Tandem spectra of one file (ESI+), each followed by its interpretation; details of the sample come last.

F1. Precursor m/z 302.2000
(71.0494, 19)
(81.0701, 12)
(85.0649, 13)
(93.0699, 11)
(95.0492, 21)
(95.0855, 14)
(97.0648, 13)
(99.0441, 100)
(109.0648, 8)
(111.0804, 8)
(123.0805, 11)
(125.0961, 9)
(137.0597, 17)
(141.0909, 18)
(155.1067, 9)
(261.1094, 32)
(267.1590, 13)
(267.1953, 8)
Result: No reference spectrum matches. Formula: undetermined. Low-mass fragments fit 95.0855 C7H11+, 93.0699 C7H9+, 81.0701 C6H9+, 71.0494 C4H7O+. Eluted at 2.9 min.

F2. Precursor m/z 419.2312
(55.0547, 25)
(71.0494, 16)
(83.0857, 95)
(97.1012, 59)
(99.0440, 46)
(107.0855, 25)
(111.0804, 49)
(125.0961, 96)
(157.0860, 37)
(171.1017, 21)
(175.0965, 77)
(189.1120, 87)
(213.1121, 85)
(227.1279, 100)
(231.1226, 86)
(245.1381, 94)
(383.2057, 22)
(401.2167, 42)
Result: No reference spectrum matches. Formula: undetermined. Low-mass fragments fit 107.0855 C8H11+, 97.1012 C7H13+, 83.0857 C6H11+, 71.0494 C4H7O+, 55.0547 C4H7+. Eluted at 2.9 min.

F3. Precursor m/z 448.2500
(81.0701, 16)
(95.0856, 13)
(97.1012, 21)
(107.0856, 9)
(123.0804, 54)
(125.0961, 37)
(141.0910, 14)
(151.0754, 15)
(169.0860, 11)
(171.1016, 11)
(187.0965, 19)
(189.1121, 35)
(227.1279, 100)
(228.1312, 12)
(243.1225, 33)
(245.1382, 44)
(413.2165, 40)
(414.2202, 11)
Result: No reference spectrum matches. Formula: undetermined. Low-mass fragments fit 107.0856 C8H11+, 97.1012 C7H13+, 95.0856 C7H11+, 81.0701 C6H9+. Eluted at 2.9 min.

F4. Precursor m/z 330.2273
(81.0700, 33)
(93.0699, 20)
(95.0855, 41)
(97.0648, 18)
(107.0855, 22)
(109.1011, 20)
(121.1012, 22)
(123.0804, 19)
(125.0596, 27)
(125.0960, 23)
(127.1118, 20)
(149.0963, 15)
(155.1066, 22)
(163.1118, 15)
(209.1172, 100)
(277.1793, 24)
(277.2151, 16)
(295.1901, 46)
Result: C17H32NO5+; most likely C17H28O5 as [M+NH4]+. No structure assigned. Estimated probability 0.95. Eluted at 2.9 min.
Assigned peaks: 81.0700: C6H9+; 93.0699: C7H9+; 95.0855: C7H11+; 97.0648: C6H9O+; 107.0855: C8H11+; 109.1011: C8H13+; 125.0596: C7H9O2+; 127.1118: C8H15O+; 149.0963: C10H13O+; 155.1066: C9H15O2+; 163.1118: C11H15O+; 277.1793: C17H25O3+; 295.1901: C17H27O4+

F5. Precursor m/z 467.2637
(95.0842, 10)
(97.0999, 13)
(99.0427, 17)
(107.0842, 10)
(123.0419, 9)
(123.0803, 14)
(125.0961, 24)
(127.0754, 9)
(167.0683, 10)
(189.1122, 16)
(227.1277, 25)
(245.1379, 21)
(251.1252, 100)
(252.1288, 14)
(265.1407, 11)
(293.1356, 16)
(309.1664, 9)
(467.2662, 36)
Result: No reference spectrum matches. Formula: undetermined. Eluted at 2.9 min.

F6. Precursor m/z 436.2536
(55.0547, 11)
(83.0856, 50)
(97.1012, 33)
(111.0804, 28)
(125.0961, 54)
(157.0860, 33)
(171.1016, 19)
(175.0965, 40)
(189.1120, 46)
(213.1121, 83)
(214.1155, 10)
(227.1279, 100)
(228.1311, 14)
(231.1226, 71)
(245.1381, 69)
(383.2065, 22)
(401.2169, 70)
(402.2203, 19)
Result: Tentative composition C20H38NO9+. Eluted at 2.9 min.
Assigned peaks: 55.0547: C4H7+; 83.0856: C6H11+; 97.1012: C7H13+; 111.0804: C7H11O+; 157.0860: C8H13O3+; 171.1016: C9H15O3+; 175.0965: C8H15O4+; 189.1120: C9H17O4+; 213.1121: C11H17O4+; 227.1279: C12H19O4+; 231.1226: C11H19O5+; 245.1381: C12H21O5+; 383.2065: C20H31O7+; 401.2169: C20H33O8+

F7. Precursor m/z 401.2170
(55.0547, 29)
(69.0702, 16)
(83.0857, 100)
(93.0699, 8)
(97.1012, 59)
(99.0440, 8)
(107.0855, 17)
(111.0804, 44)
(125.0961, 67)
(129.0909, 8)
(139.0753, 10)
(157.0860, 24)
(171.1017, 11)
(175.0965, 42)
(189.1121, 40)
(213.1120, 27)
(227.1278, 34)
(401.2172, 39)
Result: Tentative composition C20H33O8+. Estimated probability 0.70. Eluted at 2.9 min.
Assigned peaks: 55.0547: C4H7+; 69.0702: C5H9+; 83.0857: C6H11+; 93.0699: C7H9+; 97.1012: C7H13+; 99.0440: C5H7O2+; 107.0855: C8H11+; 111.0804: C7H11O+; 129.0909: C7H13O2+; 139.0753: C8H11O2+; 157.0860: C8H13O3+; 171.1017: C9H15O3+; 175.0965: C8H15O4+; 189.1121: C9H17O4+; 213.1120: C11H17O4+; 227.1278: C12H19O4+; 401.2172: precursor

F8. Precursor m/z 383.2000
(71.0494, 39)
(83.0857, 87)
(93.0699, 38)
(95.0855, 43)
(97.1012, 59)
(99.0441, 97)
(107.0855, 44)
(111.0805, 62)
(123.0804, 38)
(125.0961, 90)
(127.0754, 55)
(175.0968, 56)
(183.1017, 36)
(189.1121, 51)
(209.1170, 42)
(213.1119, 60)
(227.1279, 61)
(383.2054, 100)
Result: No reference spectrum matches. Formula candidates: C19H31N2O4S+, score 0.32. Low-mass fragments fit 107.0855 C8H11+, 97.1012 C7H13+, 95.0855 C7H11+, 93.0699 C7H9+, 83.0857 C6H11+, 71.0494 C4H7O+. Eluted at 2.9 min.

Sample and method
Species: Homo sapiens
Instrument: Q Exactive
Extract: ethanol-water (9:1)
Time: day 2
Material: arm skin swab
Method: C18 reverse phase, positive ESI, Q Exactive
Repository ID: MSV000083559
